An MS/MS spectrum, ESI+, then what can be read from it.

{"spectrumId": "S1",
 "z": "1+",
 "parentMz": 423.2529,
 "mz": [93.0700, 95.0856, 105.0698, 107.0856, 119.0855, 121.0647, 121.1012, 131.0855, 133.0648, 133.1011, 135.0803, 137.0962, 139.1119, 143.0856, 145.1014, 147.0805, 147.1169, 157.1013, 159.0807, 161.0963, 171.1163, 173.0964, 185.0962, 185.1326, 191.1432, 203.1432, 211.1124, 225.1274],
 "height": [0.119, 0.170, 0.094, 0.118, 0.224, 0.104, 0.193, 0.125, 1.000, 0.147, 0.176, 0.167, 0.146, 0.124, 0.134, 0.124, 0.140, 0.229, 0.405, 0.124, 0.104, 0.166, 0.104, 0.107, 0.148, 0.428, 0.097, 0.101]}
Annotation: Ion formula probably C27H35O4+. Confidence 0.81. Retention 6.6 min.
Fragment ions: 225.1274 = C16H17O+; 211.1124 = C15H15O+; 203.1432 = C14H19O+; 191.1432 = C13H19O+; 185.1326 = C14H17+; 185.0962 = C13H13O+; 173.0964 = C12H13O+; 171.1163 = C13H15+; 161.0963 = C11H13O+; 159.0807 = C11H11O+; 157.1013 = C12H13+; 147.1169 = C11H15+; 147.0805 = C10H11O+; 145.1014 = C11H13+; 143.0856 = C11H11+; 139.1119 = C9H15O+; 137.0962 = C9H13O+; 135.0803 = C9H11O+; 133.1011 = C10H13+; 133.0648 = C9H9O+; 131.0855 = C10H11+; 121.1012 = C9H13+; 121.0647 = C8H9O+; 119.0855 = C9H11+; 107.0856 = C8H11+; 105.0698 = C8H9+; 95.0856 = C7H11+; 93.0700 = C7H9+

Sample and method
Source given for the study: intertidal stromatolite eubacteria ensemble
Instrument: Q Exactive
Preparation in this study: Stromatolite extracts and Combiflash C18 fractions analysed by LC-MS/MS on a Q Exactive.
Sample: setting: intertidal pool
Title: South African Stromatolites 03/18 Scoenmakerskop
